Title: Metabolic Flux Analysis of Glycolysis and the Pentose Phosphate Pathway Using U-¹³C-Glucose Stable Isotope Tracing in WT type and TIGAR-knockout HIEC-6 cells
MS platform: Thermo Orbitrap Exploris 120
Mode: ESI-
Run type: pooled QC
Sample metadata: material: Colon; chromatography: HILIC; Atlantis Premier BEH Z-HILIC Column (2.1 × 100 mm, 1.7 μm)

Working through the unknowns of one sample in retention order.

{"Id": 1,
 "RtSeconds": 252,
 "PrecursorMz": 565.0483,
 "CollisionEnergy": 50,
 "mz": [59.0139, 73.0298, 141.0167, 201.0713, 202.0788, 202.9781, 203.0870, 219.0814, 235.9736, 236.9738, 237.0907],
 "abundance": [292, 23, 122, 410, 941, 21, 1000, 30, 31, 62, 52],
 "assignment": ["C2H3O2-", "", "", "", "", "", "", "", "", "C2H5O13-", "C9H18O5P-"]}
ID: Likely formula C15H24N2O17P2 ([M-H]-, ion C15H23N2O17P2-). Likely class: Pyrimidine nucleotides.
Structure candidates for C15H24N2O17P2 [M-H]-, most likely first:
  Uridine diphosphate glucose, O=c1nc(O)ccn1C1OC(COP(=O)(O)OP(=O)(O)OC2OC(CO)C(O)C(O)C2O)C(O)C1O (0.30)
  other (0.70)

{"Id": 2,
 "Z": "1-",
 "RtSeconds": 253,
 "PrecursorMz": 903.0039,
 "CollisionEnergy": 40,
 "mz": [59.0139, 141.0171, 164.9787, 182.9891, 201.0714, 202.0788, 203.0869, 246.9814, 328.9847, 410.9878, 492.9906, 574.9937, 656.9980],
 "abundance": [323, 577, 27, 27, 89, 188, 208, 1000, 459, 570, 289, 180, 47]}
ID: Probably not a sample metabolite as such: salt cluster ion, C18H29N2O25Na10-.

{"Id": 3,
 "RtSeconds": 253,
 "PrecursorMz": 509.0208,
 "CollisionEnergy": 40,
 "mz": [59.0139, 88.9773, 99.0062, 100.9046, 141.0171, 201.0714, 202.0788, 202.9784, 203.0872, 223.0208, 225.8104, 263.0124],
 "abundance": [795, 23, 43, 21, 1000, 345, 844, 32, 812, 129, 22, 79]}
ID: Probably not a sample metabolite as such: copper adduct ion, CuC15H18N4O12-.

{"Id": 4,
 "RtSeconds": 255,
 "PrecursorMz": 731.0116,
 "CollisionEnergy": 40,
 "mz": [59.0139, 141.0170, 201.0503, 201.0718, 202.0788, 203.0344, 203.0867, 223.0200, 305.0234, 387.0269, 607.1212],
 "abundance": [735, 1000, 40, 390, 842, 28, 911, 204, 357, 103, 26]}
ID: Probably not a sample metabolite as such: salt cluster ion, C16H27O20PNa7-.

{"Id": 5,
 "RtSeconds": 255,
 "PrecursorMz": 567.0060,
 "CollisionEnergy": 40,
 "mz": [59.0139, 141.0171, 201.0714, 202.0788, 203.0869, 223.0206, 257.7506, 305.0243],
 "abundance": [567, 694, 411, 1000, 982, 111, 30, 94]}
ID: Probably not a sample metabolite as such: salt cluster ion, C14H21O14Na5K-.

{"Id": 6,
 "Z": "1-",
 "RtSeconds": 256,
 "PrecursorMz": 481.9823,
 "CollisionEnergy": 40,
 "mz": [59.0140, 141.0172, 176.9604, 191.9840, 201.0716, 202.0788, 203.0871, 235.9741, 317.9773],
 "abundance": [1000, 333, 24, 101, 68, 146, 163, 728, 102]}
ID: Probably not a sample metabolite as such: salt cluster ion, C10H17NO12PNa3K-.

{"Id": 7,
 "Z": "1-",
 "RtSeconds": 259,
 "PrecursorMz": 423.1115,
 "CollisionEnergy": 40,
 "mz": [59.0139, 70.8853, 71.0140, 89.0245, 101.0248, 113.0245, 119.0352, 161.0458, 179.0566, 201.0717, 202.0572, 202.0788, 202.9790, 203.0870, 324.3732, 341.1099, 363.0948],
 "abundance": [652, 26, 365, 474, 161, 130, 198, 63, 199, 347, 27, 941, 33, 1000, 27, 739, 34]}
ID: Fragments with one fitting formula: 161.0458 C6H9O5-, 119.0352 C4H7O4-, 113.0245 C5H5O3-, 101.0248 C4H5O3-, 89.0245 C3H5O3-, 71.0140 C3H3O2-, 59.0139 C2H3O2-. Commonly read as 89.0245 (lactate), though other structures fit. No confident formula. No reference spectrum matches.

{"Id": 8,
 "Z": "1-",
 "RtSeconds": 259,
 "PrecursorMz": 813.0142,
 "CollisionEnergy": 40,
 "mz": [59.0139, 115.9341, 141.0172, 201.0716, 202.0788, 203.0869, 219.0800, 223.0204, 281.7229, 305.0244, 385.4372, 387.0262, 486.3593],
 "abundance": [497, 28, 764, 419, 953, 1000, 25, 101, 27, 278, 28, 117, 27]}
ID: Probably not a sample metabolite as such: salt cluster ion, C20H30O20Na8K-.

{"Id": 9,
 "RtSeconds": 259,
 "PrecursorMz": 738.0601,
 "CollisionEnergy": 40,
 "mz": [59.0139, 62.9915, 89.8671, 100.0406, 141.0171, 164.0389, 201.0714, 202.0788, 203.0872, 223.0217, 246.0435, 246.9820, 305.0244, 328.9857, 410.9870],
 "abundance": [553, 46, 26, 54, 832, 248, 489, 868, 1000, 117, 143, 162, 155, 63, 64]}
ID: Fragments with one fitting formula: 100.0406 C4H6NO2-, 59.0139 C2H3O2-. No confident formula. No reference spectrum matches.

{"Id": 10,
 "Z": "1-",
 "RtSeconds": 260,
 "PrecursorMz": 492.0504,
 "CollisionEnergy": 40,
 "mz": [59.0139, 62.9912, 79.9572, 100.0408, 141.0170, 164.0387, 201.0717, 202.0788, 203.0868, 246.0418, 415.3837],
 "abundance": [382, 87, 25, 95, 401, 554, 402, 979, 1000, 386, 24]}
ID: Fragments with one fitting formula: 100.0408 C4H6NO2-, 59.0139 C2H3O2-. No confident formula. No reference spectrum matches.

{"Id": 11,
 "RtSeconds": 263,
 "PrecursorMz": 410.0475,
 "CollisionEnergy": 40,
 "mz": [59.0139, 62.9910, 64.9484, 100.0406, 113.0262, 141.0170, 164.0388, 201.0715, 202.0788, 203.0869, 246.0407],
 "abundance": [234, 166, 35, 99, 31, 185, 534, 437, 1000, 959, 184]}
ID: Fragments with one fitting formula: 100.0406 C4H6NO2-, 59.0139 C2H3O2-. No confident formula. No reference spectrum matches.

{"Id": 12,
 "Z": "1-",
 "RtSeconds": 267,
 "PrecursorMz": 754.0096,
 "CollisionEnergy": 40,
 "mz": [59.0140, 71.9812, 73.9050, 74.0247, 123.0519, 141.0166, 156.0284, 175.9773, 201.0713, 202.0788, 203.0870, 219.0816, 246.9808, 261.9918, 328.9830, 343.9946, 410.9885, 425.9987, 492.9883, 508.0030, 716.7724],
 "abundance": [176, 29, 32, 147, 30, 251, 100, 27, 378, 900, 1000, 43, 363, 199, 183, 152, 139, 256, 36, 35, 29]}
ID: Fragments with one fitting formula: 74.0247 C2H4NO2-, 59.0140 C2H3O2-. No confident formula. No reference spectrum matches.

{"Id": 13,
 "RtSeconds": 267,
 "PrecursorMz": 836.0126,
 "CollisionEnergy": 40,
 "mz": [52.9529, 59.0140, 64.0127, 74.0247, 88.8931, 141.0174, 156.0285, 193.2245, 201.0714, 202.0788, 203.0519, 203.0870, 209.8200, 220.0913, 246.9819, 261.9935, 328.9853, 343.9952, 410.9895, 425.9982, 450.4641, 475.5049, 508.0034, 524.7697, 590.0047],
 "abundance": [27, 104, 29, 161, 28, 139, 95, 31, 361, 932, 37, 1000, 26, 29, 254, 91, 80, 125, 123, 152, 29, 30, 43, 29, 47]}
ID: Fragments with one fitting formula: 74.0247 C2H4NO2-, 59.0140 C2H3O2-. Commonly read as 74.0247 (glycinate), though other structures fit. No confident formula. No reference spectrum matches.

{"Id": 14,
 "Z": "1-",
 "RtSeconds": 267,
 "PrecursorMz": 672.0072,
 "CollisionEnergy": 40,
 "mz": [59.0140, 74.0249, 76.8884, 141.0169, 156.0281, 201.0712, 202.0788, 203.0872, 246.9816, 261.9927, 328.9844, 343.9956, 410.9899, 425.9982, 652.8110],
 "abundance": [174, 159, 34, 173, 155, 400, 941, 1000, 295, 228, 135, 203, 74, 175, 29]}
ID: Fragments with one fitting formula: 74.0249 C2H4NO2-, 59.0140 C2H3O2-. Commonly read as 74.0249 (glycinate), though other structures fit. No confident formula. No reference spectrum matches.

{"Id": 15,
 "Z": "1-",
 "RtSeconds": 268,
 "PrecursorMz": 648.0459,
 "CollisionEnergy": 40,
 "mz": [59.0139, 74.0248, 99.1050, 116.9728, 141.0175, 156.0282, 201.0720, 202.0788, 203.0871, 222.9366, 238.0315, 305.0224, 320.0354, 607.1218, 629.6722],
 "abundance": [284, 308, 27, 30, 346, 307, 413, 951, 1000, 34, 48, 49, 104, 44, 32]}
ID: Fragments with one fitting formula: 74.0248 C2H4NO2-, 59.0139 C2H3O2-. Commonly read as 74.0248 (glycinate), though other structures fit. No confident formula. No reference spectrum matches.
